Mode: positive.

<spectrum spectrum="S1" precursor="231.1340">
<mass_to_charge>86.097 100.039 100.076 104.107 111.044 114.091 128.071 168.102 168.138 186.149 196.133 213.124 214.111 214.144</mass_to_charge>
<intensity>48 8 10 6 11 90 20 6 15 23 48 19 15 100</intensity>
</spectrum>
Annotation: Ion formula probably C10H19N2O4+. RT 114 s.

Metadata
Source given for the study: environmental samples
Mass spectrometer: Q Exactive
Study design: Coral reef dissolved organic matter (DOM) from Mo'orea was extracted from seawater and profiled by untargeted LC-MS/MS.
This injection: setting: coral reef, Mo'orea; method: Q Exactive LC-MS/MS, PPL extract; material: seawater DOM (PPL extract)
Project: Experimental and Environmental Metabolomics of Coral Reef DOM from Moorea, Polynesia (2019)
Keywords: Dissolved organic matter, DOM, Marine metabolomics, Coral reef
